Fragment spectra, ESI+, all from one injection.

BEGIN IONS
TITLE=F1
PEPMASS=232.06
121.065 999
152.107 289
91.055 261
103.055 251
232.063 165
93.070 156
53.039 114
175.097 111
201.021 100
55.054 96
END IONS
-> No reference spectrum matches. No confident formula. Small ions: 121.065 C8H9O+, 103.055 C8H7+, 93.070 C7H9+, 91.055 C7H7+, 55.054 C4H7+, 53.039 C4H5+. Retention 10.4 min.

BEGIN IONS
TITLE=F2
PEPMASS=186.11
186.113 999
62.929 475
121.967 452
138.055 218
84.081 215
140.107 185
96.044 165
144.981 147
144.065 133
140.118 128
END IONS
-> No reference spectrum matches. No confident formula. Small ions: 140.118 C7H14N3+. Retention 10.4 min.

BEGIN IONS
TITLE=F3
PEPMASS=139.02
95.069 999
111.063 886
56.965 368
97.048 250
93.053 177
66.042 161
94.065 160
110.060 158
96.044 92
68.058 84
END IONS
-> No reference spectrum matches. No confident formula. Retention 10.4 min.

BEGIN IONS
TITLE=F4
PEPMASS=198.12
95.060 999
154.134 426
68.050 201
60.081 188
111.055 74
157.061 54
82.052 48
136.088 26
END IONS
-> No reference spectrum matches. No confident formula. Small ions: 60.081 C3H10N+. Retention 10.4 min.

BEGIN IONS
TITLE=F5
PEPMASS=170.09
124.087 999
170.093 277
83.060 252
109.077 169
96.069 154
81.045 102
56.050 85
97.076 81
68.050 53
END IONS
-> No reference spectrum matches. No confident formula. Small ions: 56.050 C3H6N+. Retention 10.4 min.

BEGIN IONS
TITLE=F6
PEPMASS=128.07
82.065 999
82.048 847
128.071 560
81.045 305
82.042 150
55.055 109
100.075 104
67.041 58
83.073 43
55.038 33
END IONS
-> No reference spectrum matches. No confident formula. Small ions: 100.075 C5H10NO+, 82.065 C5H8N+, 81.045 C4H5N2+, 55.055 C4H7+. Retention 10.4 min.

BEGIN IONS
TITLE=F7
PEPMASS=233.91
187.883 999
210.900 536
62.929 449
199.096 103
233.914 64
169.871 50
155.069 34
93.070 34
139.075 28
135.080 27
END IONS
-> Reads as inorganic or metal-containing ion. Retention 10.4 min.

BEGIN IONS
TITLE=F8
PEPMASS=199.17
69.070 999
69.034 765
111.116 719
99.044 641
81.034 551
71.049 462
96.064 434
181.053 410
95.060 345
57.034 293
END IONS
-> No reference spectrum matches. No confident formula. Small ions: 111.116 C8H15+, 99.044 C5H7O2+, 71.049 C4H7O+, 69.070 C5H9+, 69.034 C4H5O+, 57.034 C3H5O+. Retention 10.4 min.

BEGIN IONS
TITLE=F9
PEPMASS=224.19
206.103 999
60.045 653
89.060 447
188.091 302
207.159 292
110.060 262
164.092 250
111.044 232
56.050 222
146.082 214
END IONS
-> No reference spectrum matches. No confident formula. Retention 10.4 min.

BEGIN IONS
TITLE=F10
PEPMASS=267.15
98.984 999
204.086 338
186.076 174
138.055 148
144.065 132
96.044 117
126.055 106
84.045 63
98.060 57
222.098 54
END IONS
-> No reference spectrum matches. No confident formula. Small ions: 96.044 C5H6NO+, 84.045 C4H6NO+. Retention 10.4 min.

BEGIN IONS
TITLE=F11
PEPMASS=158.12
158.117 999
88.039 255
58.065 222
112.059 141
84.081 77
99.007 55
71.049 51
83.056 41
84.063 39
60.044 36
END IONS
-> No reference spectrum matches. No confident formula. Retention 10.4 min.

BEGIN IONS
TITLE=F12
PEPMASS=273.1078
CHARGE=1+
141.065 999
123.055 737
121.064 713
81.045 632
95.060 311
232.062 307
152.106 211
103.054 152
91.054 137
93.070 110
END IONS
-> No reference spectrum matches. No confident formula. Small ions: 141.065 C6H9N2O2+, 121.064 C8H9O+, 95.060 C5H7N2+, 93.070 C7H9+, 81.045 C4H5N2+. Retention 10.4 min.

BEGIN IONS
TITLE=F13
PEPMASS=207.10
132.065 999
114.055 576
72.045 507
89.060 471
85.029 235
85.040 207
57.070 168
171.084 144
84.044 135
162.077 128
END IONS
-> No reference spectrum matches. No confident formula. Small ions: 89.060 C4H9O2+, 85.040 C3H5N2O+, 85.029 C4H5O2+, 84.044 C4H6NO+, 72.045 C3H6NO+, 57.070 C4H9+. Retention 10.4 min.

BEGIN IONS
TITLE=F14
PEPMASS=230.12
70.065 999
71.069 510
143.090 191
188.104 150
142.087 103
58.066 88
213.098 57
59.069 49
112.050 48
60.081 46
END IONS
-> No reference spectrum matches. No confident formula. Small ions: 142.087 C7H12NO2+, 70.065 C4H8N+, 58.066 C3H8N+. Retention 10.4 min.

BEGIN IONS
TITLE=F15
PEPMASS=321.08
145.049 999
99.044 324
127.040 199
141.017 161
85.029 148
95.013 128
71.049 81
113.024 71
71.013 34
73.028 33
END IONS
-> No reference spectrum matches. No confident formula. Small ions: 113.024 C5H5O3+, 95.013 C5H3O2+, 85.029 C4H5O2+, 71.049 C4H7O+. Retention 10.4 min.

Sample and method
Organism: Homo sapiens
Instrument: Q Exactive
Study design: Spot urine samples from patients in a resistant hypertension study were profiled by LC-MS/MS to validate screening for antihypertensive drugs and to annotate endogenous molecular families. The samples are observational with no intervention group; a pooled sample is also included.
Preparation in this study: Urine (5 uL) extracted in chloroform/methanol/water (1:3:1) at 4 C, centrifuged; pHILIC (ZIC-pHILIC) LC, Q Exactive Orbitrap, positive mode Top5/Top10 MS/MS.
Extract: chloroform/methanol/water (1:3:1)
Method: pHILIC, Q Exactive, positive mode MS/MS
Material: urine
Clinical group: resistant hypertension patients
Smoking: NonSmoker
Project: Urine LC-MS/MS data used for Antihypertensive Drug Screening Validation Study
